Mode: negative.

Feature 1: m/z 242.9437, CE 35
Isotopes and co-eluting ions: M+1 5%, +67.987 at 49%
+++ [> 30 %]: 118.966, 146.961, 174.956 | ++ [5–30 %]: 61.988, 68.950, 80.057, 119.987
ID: Reads as inorganic or metal-containing ion. A better scan would help confirm this. RT = 341 s

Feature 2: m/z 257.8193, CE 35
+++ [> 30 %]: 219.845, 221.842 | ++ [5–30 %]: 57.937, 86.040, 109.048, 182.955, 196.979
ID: Reads as inorganic or metal-containing ion. RT = 341 s

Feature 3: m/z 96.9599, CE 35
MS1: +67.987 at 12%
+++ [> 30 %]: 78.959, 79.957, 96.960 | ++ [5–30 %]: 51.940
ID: Reads as inorganic or metal-containing ion. A better scan would help confirm this. RT = 341 s

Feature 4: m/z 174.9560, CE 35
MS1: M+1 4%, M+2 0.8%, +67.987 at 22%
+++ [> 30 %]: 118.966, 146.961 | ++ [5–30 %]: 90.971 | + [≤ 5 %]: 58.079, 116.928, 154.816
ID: Likely calcium adduct ion: CaC3H3O6-. RT = 342 s

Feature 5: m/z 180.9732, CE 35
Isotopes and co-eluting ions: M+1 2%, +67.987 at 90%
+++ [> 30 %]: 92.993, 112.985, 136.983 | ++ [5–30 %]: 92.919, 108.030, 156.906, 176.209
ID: Reads as inorganic or metal-containing ion. RT = 342 s

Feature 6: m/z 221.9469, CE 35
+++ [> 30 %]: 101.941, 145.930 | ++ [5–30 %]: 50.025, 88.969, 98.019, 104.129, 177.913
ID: Reads as inorganic or metal-containing ion. RT = 342 s

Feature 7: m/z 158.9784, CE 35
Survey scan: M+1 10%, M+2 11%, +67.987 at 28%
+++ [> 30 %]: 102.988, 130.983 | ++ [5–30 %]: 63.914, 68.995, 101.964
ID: Likely magnesium adduct ion: MgC3H3O6-. A better scan would help confirm this. RT = 342 s

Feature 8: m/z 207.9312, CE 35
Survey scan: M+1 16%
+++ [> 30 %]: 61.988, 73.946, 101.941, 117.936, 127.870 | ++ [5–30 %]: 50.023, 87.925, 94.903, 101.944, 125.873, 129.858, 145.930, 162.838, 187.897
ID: Reads as inorganic or metal-containing ion. RT = 342 s

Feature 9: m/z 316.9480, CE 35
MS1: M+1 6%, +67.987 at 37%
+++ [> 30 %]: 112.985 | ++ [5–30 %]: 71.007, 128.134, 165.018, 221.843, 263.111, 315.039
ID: Reads as inorganic or metal-containing ion. A better scan would help confirm this. RT = 343 s

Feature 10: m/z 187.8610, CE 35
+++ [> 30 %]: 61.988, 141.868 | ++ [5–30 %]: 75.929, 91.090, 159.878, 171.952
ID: Reads as inorganic or metal-containing ion. A better scan would help confirm this. RT = 343 s

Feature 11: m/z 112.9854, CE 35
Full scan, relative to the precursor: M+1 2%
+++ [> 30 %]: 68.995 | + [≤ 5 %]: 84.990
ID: [M-H]- of C2HF3O2; best candidate, uncertain: Trifluoroacetic acid, O=C(O)C(F)(F)F. Class: Carboxylic acids and derivatives. RT = 343 s.
Assigned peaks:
- m/z 84.990 CF3O- (CO lost)
- m/z 68.995 CF3- (CO2 lost)
Ranked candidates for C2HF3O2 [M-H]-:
- 0.50 Trifluoroacetic acid, O=C(O)C(F)(F)F
- 0.50 not listed

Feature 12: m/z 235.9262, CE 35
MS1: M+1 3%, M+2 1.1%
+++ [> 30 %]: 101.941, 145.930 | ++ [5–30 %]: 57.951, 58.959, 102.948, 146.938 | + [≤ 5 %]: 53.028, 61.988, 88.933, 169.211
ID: Reads as inorganic or metal-containing ion. RT = 344 s

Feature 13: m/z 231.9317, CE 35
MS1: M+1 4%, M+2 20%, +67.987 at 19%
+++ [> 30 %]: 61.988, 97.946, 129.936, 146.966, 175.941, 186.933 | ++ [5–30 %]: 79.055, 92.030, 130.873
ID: Reads as inorganic or metal-containing ion. RT = 344 s

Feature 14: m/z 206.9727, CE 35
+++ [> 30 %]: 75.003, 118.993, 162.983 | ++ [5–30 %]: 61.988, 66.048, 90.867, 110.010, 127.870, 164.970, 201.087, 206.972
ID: Reads as inorganic or metal-containing ion. A better scan would help confirm this. RT = 344 s

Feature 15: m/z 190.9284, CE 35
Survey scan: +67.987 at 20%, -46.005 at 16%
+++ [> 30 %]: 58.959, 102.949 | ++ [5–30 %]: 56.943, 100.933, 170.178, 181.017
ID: Reads as inorganic or metal-containing ion. RT = 344 s

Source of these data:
Organism: Vibrio cholerae
Instrument: Thermo Fusion Orbitrap
Sample: material: bacterial cells; strain: N16961 background; method: rp neg; sample source: Bacterial origin; factor: mutanat
Project: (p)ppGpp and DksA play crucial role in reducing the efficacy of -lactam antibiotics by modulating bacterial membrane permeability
